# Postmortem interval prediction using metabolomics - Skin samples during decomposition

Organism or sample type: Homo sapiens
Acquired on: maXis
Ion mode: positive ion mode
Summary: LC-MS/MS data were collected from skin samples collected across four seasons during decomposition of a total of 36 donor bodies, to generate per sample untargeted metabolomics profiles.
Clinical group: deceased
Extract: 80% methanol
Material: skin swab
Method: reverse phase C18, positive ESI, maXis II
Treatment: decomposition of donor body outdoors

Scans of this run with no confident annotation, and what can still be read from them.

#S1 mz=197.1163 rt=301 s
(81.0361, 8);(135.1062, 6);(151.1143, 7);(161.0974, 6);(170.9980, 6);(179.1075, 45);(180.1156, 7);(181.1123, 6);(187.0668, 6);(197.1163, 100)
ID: C11H17O3+; most likely C11H16O3 as [M+H]+. No structure assigned. Estimated probability 0.81.
Candidates for C11H16O3 [M+H]+, with the chance of each: Loliolide, CC1(C)CC(O)CC2(C)OC(=O)C=C12, p=0.17; 2-(1-hydroxybutylidene)-5-methylcyclohexane-1,3-dione, CCCC(O)=C1C(=O)CC(C)CC1=O, p=0.09; 4,5-dipropylfuran-2-carboxylic acid, CCCc1cc(C(=O)O)oc1CCC, p=0.08; other, p=0.66
Fragment ions: 161.0974 C11H13O+; 179.1075 C11H15O2+; 197.1163 C11H17O3+ precursor

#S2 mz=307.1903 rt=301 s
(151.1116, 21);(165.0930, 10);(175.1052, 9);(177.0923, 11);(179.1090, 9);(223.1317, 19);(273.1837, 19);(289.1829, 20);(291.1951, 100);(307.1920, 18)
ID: Best ion formula, uncertain: C18H27O4+. A better scan would help confirm this.

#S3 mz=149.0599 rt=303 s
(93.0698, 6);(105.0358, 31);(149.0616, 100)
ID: Composition C9H9O2+; not identified further. A better scan would help confirm this.

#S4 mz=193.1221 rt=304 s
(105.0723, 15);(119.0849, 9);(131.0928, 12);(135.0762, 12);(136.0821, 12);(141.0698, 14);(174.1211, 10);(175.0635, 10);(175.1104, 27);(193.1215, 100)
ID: Composition C12H17O2+; not identified further.

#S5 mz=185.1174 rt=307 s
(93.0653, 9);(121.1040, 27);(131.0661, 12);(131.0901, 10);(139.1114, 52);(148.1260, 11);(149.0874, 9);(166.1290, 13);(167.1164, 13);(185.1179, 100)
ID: C10H17O3+; most likely C10H16O3 as [M+H]+. No structure assigned.

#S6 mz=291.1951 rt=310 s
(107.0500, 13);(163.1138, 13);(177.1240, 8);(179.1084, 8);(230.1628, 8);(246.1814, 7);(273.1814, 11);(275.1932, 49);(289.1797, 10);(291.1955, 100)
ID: Best ion formula, uncertain: C18H27O3+. A better scan would help confirm this.

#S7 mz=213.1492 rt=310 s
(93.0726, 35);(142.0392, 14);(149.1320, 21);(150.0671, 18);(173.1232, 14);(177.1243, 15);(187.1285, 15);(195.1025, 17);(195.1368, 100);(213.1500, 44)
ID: Best ion formula, uncertain: C12H21O3+.

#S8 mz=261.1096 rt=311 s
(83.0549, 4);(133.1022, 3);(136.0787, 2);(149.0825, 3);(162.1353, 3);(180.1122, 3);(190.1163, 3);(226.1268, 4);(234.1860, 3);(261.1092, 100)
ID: Best ion formula, uncertain: C13H18NaO4+. This ion alone may not settle the call.

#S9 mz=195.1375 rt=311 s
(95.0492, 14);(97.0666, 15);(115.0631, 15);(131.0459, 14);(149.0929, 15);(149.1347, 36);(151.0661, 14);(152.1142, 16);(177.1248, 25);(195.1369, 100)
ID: Composition C12H19O2+; not identified further.

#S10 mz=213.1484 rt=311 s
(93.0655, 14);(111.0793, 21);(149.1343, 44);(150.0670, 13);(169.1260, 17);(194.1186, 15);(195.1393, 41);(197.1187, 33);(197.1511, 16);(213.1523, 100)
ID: Precursor loses H2O to 195.1393, CH2O2 + H2O to 149.1343. Ranked ion formulas (unconfirmed): C12H21O3+ (score 0.90, explains 59%). If C12H21O3+: fragment formulas: 197.1187 C11H17O3+, 195.1393 C12H19O2+, 149.1343 C11H17+, 111.0793 C7H11O+.

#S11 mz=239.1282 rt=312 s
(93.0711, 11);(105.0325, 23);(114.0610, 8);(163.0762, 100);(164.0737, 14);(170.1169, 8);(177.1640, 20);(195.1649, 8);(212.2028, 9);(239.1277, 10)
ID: C13H19O4+; most likely C13H18O4 as [M+H]+. No structure assigned. A better scan would help confirm this. Estimated probability 0.93.
Candidates for C13H18O4 [M+H]+, with the chance of each: 1-(2-hydroxypropoxy)propan-2-yl benzoate, CC(O)COCC(C)OC(=O)c1ccccc1, p=0.30; 3-(3-hydroxypropoxy)propyl benzoate, O=C(OCCCOCCCO)c1ccccc1, p=0.11; 2-(2-hydroxypropoxy)propyl benzoate, CC(O)COC(C)COC(=O)c1ccccc1, p=0.05; 1-(1-hydroxypropan-2-yloxy)propan-2-yl benzoate, CC(CO)OCC(C)OC(=O)c1ccccc1, p=0.05; 2-(1-hydroxypropan-2-yloxy)propyl benzoate, CC(CO)OC(C)COC(=O)c1ccccc1, p=0.03; other, p=0.46
Fragment ions: 93.0711 C7H9+; 105.0325 C7H5O+; 163.0762 C10H11O2+; 239.1277 C13H19O4+ precursor

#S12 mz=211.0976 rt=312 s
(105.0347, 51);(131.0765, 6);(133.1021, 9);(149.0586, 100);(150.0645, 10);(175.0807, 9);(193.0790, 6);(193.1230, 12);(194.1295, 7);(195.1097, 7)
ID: [M+H]+ of C11H14O4, probably 2-(2-Hydroxyethoxy)ethyl benzoate, O=C(OCCOCCO)c1ccccc1. A better scan would help confirm this. Estimated probability 0.75.
Candidates for C11H14O4 [M+H]+, with the chance of each: 2-(2-Hydroxyethoxy)ethyl benzoate, O=C(OCCOCCO)c1ccccc1, p=0.75; other, p=0.25
Fragment ions: 105.0347 C7H5O+ benzoyl; 133.1021 C10H13+; 149.0586 C9H9O2+

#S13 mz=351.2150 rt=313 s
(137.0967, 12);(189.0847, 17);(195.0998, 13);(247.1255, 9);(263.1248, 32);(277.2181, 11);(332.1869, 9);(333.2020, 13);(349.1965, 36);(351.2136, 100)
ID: Best ion formula, uncertain: C20H31O5+. A better scan would help confirm this.

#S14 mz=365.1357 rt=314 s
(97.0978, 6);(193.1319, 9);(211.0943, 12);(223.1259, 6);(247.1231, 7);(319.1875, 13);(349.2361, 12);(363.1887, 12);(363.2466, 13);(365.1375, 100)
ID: Composition C20H22NaO5+; not identified further. This ion alone may not settle the call.

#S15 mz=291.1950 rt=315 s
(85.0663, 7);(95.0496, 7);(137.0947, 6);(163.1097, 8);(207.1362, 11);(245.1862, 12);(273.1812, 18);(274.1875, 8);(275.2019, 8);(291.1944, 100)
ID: Best ion formula, uncertain: C18H27O3+.

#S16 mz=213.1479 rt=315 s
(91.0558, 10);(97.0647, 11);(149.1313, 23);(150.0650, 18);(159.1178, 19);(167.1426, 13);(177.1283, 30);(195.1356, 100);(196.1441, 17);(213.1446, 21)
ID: C12H21O3+; most likely C12H20O3 as [M+H]+. No structure assigned.

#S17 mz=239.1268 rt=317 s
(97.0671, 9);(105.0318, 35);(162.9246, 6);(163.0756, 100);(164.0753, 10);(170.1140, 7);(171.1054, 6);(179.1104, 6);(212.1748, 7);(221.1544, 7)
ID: C13H19O4+; most likely C13H18O4 as [M+H]+. No structure assigned. A better scan would help confirm this. Estimated probability 0.93.
Candidates for C13H18O4 [M+H]+, with the chance of each: 1-(2-hydroxypropoxy)propan-2-yl benzoate, CC(O)COCC(C)OC(=O)c1ccccc1, p=0.17; 1-(1-hydroxypropan-2-yloxy)propan-2-yl benzoate, CC(CO)OCC(C)OC(=O)c1ccccc1, p=0.08; 2-(2-hydroxypropoxy)propyl benzoate, CC(O)COC(C)COC(=O)c1ccccc1, p=0.08; 3-(3-hydroxypropoxy)propyl benzoate, O=C(OCCCOCCCO)c1ccccc1, p=0.05; 2-(1-hydroxypropan-2-yloxy)propyl benzoate, CC(CO)OC(C)COC(=O)c1ccccc1, p=0.04; other, p=0.58
Fragment ions: 105.0318 C7H5O+; 163.0756 C10H11O2+

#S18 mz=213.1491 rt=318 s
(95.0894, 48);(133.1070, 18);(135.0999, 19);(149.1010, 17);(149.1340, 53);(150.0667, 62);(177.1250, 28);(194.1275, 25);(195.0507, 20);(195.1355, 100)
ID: Precursor loses CH2O2 + H2O to 149.1340. Fragments with one fitting formula: 149.1340 C11H17+, 135.0999 C6H15O3+.

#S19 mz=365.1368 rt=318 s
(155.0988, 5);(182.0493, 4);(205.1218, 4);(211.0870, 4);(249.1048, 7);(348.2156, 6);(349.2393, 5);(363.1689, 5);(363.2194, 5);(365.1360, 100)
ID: Best ion formula, uncertain: C20H22NaO5+. This ion alone may not settle the call.

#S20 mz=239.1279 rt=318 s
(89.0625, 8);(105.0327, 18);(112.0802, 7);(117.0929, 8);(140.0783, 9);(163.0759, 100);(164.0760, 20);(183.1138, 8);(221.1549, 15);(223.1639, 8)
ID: Best ion formula, uncertain: C13H19O4+. Estimated probability 0.64.
Candidates for C13H18O4 [M+H]+, with the chance of each: 1-(2-hydroxypropoxy)propan-2-yl benzoate, CC(O)COCC(C)OC(=O)c1ccccc1, p=0.11; 1-(1-hydroxypropan-2-yloxy)propan-2-yl benzoate, CC(CO)OCC(C)OC(=O)c1ccccc1, p=0.06; other, p=0.83
Fragment ions: 105.0327 C7H5O+; 163.0759 C10H11O2+

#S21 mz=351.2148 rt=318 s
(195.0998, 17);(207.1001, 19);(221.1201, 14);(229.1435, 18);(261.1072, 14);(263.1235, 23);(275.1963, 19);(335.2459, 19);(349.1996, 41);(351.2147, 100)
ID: Best ion formula, uncertain: C20H31O5+. A better scan would help confirm this.

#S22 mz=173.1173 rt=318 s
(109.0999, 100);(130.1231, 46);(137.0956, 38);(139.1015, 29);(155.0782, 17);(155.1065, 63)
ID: Precursor loses H2O to 155.1065, 2 H2O to 137.0956.

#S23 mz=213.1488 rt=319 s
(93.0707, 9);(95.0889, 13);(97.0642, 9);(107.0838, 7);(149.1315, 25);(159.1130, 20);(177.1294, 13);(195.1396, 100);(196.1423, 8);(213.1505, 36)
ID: Composition C12H21O3+; not identified further. A better scan would help confirm this. Estimated probability 0.96.
Fragment ions: 93.0707 C7H9+; 97.0642 C6H9O+; 149.1315 C11H17+; 177.1294 C12H17O+; 195.1396 C12H19O2+; 213.1505 C12H21O3+ precursor

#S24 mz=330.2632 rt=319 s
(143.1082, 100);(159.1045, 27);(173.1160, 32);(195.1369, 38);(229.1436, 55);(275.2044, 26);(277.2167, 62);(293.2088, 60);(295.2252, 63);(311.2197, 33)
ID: Best ion formula, uncertain: C18H36NO4+. Estimated probability 0.79.
Fragment ions: 143.1082 C8H15O2+; 173.1160 C9H17O3+; 229.1436 C12H21O4+; 277.2167 C18H29O2+; 295.2252 C18H31O3+

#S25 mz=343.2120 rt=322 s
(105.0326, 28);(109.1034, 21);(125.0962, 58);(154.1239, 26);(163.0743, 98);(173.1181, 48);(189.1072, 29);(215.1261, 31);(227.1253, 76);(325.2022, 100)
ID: Precursor loses H2O to 325.2022.

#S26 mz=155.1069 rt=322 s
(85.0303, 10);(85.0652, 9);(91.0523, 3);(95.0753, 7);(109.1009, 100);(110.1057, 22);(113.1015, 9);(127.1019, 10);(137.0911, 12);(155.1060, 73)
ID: Composition C9H15O2+; not identified further. A better scan would help confirm this. Estimated probability 0.97.
Fragment ions: 85.0652 C5H9O+; 109.1009 C8H13+; 155.1060 C9H15O2+ precursor

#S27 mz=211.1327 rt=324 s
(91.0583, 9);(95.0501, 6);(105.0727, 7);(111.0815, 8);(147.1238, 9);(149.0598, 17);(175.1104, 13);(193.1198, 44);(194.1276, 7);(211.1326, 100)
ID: Best ion formula, uncertain: C12H19O3+.

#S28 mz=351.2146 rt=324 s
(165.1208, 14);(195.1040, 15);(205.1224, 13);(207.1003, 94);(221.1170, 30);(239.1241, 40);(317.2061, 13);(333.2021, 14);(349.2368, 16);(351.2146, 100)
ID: Best ion formula, uncertain: C20H31O5+.

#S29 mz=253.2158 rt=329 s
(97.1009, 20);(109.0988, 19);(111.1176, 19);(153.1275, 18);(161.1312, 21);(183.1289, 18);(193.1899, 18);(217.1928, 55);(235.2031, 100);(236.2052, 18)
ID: Composition C16H29O2+; not identified further. A better scan would help confirm this.

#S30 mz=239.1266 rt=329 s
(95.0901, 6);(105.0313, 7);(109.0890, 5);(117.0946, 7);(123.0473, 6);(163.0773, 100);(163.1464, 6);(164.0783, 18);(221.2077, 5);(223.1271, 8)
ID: Composition C13H19O4+; not identified further. A better scan would help confirm this. Some main peaks are unassigned, so the spectrum may be mixed.
